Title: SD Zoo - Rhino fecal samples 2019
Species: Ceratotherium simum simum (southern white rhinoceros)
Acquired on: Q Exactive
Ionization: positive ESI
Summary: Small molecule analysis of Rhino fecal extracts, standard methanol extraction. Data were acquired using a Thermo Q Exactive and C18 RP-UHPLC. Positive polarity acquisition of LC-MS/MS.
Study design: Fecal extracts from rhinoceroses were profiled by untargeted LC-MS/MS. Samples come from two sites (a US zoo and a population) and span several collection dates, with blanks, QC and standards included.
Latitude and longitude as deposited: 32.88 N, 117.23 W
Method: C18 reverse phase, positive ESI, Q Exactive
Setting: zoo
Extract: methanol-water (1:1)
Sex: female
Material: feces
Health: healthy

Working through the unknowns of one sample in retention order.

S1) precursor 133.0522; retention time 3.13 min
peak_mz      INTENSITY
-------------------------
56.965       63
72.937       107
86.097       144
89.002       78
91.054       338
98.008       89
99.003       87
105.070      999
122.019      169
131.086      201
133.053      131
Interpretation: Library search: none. No formula scored well. Low-mass fragments fit 91.054 C7H7+. Often a marker: 91.054 (benzyl or tropylium); isomers are possible.

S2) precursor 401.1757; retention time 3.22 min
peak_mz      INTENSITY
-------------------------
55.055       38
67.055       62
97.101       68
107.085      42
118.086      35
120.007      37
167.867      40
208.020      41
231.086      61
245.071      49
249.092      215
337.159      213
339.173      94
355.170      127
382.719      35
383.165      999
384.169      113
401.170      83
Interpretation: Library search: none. No formula scored well. Losses from the precursor: H2O to 383.165, CH2O2 to 355.170. Low-mass fragments fit 97.101 C7H13+, 67.055 C5H7+.

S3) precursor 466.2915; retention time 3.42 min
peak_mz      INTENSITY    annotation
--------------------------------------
56.962       51
61.988       53
104.865      54
110.071      794          C5H8N3+
156.077      999          C6H10N3O2+
232.773      80
308.358      67
351.691      74
387.073      87
400.853      72
449.736      74
466.292      627          C24H40N3O6+ (precursor)
Interpretation: Likely formula C24H39N3O6 ([M+H]+, ion C24H40N3O6+). A better scan would help confirm this.

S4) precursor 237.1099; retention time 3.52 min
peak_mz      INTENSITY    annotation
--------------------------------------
67.055       61           C5H7+
81.070       124          C6H9+
82.018       43
85.065       42           C5H9O+
93.070       70           C7H9+
95.049       327          C6H7O+
95.086       210          C7H11+
107.086      58           C8H11+
109.065      102          C7H9O+
109.101      70           C8H13+
121.101      51           C9H13+
159.117      52
179.069      41           C8H12NaO3+ loss of C3H6O
185.037      72
219.138      80
237.110      999          C11H18NaO4+ (precursor)
Interpretation: Ion formula probably C11H18NaO4+.

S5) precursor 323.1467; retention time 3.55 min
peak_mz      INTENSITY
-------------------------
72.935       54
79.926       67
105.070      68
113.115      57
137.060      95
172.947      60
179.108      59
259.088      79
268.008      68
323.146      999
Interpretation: Ion formula C15H24NaO6+; adduct and structure open. A better scan would help confirm this.

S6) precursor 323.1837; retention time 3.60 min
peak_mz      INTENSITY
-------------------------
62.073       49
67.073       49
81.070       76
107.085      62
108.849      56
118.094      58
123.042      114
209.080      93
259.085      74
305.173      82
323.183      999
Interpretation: Ion formula probably C16H28NaO5+. A better scan would help confirm this.

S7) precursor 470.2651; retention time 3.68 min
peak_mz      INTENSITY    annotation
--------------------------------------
55.055       102          C4H7+
83.086       146          C6H11+
126.091      125          C7H12NO+
166.086      102          C9H12NO2+
180.102      82           C10H14NO2+
269.075      85
285.160      51           C17H21N2O2+
318.834      54
345.181      999          C19H25N2O4+
346.184      104
470.265      826          C26H36N3O5+ (precursor)
Interpretation: Ion formula probably C26H36N3O5+. Possibly formed in the source.

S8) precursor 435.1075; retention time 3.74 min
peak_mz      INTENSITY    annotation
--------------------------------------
79.055       22
107.049      999          C7H7O+
108.053      41
124.039      36
153.019      26
297.039      22
311.055      175          C17H11O6+
323.055      411          C18H11O6+
324.057      35
399.087      195          C24H15O6+ loss of 2 H2O
400.090      30
402.074      45
417.097      747          C24H17O7+ loss of H2O
418.101      111
435.107      428          C24H19O8+ (precursor)
Interpretation: Likely formula C24H18O8 ([M+H]+, ion C24H19O8+).

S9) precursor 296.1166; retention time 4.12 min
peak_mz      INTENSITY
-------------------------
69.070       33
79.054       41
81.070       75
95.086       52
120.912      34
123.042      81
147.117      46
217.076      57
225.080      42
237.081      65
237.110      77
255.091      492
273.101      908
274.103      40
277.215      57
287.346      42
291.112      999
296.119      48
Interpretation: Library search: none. No formula scored well. Low-mass fragments fit 95.086 C7H11+, 81.070 C6H9+.

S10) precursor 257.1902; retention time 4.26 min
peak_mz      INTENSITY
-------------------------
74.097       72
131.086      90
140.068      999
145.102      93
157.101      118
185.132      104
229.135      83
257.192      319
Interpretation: Ion formula probably C18H25O+. Much of the strong signal is not assigned to this ion.

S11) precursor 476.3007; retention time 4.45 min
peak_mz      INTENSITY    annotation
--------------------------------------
54.907       48
81.993       54           C3NO2+
123.041      87
150.170      55
318.189      63
437.295      65
440.281      242          C27H38NO4+ loss of 2 H2O
444.827      63
458.291      579          C27H40NO5+ loss of H2O
459.292      99
476.299      999          C27H42NO6+ (precursor)
Interpretation: Ion formula C27H42NO6+; adduct and structure open. A better scan would help confirm this.
Candidates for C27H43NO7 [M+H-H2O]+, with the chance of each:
- Zygadenine, CC1CCC2N(C1)CC1C(C(O)C(O)C3(O)C1CC14OC5(O)C(O)CCC1(C)C5CCC34)C2(C)O 0.11
- other 0.89

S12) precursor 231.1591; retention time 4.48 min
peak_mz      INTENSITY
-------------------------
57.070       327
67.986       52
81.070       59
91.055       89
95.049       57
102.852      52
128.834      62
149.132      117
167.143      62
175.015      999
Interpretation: Likely formula C12H22O4 ([M+H]+, ion C12H23O4+). Much of the strong signal is not assigned to this ion.

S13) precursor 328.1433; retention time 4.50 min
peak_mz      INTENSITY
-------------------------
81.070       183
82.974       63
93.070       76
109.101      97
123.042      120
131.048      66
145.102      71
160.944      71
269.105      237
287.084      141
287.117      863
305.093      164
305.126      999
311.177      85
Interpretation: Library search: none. No formula scored well. Low-mass fragments fit 145.102 C11H13+, 109.101 C8H13+, 93.070 C7H9+, 81.070 C6H9+.

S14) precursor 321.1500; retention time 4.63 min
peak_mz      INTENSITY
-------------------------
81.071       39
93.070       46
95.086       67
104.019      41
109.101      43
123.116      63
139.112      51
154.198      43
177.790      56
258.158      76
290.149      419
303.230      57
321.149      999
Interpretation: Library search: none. No formula scored well. Low-mass fragments fit 139.112 C9H15O+, 109.101 C8H13+, 95.086 C7H11+, 93.070 C7H9+.

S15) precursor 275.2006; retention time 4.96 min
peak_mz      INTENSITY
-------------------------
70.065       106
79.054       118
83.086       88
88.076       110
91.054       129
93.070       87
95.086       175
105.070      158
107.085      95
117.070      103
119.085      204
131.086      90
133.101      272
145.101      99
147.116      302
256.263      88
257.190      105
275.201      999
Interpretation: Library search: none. No formula scored well. Losses from the precursor: H2O to 257.190. Low-mass fragments fit 147.116 C11H15+, 145.101 C11H13+, 133.101 C10H13+, 131.086 C10H11+, 119.085 C9H11+, 117.070 C9H9+, 107.085 C8H11+, 105.070 C8H9+, 95.086 C7H11+, 93.070 C7H9+, 91.054 C7H7+, 83.086 C6H11+, 79.054 C6H7+, 70.065 C4H8N+. Often a marker: 91.054 (benzyl or tropylium), 70.065 (proline immonium); isomers are possible.

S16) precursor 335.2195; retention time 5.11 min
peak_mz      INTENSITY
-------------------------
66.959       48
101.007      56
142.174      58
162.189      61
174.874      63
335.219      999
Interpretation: Ion formula probably C18H32NaO4+.

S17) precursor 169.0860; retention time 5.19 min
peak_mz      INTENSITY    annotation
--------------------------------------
56.965       86
74.900       80
79.055       67           C6H7+ loss of C3H6O3
81.070       452          C6H9+ loss of C3H4O3
84.960       175
109.065      999          C7H9O+ loss of C2H4O2
110.104      81
111.044      194          C6H7O2+ loss of C3H6O
123.081      421          C8H11O+ loss of CH2O2
127.076      142          C7H11O2+ loss of C2H2O
136.819      71
151.075      97           C9H11O2+ loss of H2O
169.086      195          C9H13O3+ (precursor)
Interpretation: Likely formula C9H12O3 ([M+H]+, ion C9H13O3+).
Candidates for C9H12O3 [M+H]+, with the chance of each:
- 3-methyl-2-(3-oxobutyl)-2H-furan-5-one, CC(=O)CCC1OC(=O)C=C1C 0.18
- 3,5-dimethyl-5-(2-oxopropyl)furan-2-one, CC(=O)CC1(C)C=C(C)C(=O)O1 0.14
- CC(=O)CCC1=C(C)COC1=O (in silico) 0.07
- CC(=O)CC1OC(=O)C(C)=C1C (in silico) 0.03
- other 0.58

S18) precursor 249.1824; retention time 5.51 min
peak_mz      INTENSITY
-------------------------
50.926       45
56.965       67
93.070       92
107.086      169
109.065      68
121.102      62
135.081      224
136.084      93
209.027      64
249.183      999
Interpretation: Ion formula C14H26NaO2+; adduct and structure open. This ion alone may not settle the call.

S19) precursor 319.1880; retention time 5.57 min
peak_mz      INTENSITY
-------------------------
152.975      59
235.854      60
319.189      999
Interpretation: Ion formula probably C17H28NaO4+. This ion alone may not settle the call.

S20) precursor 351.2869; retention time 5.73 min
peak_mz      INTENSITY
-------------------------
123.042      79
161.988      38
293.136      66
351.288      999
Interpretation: Ion formula probably C20H40NaO3+.

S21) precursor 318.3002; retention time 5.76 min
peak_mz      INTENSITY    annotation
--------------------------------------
57.071       99           C4H9+
58.066       79           C3H8N+
74.060       80           C3H8NO+
88.076       69           C4H10NO+
122.081      57           C4H12NO3+
230.878      55
270.279      359          C17H36NO+ loss of CH4O2
318.301      999          C18H40NO3+ (precursor)
Interpretation: Tentatively N,N-bis(2-hydroxyethyl)tetradecan-1-amine oxide, CCCCCCCCCCCCCC[N+]([O-])(CCO)CCO or a related isomer (C18H39NO3, [M+H]+). Class: Organonitrogen compounds.
Candidates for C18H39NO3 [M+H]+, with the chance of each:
- N,N-bis(2-hydroxyethyl)tetradecan-1-amine oxide, CCCCCCCCCCCCCC[N+]([O-])(CCO)CCO 0.66
- other 0.34

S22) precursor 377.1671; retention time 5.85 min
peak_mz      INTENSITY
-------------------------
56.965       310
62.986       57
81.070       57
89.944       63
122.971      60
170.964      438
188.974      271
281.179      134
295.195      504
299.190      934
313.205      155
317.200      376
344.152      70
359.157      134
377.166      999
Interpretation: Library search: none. No formula scored well. Losses from the precursor: H2O to 359.157. Low-mass fragments fit 81.070 C6H9+.

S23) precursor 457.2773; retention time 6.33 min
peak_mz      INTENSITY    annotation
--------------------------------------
123.042      112          C5H8NaO2+
137.058      97           C6H10NaO2+
149.097      77           C10H13O+
155.011      52
173.133      54           C13H17+
228.255      50
246.309      43
325.217      52
457.279      999          C22H42NaO8+ (precursor)
Interpretation: [M+Na]+ of C22H42O8; best candidate, uncertain: Bis[2-(2-butoxyethoxy)ethyl] hexandioate, CCCCOCCOCCOC(=O)CCCCC(=O)OCCOCCOCCCC. This ion alone may not settle the call.

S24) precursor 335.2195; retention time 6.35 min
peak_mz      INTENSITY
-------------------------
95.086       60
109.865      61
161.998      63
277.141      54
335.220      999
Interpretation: Ion formula probably C18H32NaO4+.

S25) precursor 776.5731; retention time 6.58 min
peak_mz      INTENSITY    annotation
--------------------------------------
63.946       44
87.044       108          C4H7O2+
89.060       999          C4H9O2+
122.044      42
133.086      549          C6H13O3+
149.936      44
150.946      39
177.112      181          C8H17O4+
254.127      45
718.739      57
Interpretation: Ion formula probably C38H82NO14+. Class: Organooxygen compounds.
Candidates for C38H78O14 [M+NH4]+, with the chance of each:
- CCCCCCCCCCCCOCCOCCOCCOCCOCCOCCOCCOCCOCCOCCOCCOCCOCCO 0.42
- other 0.58
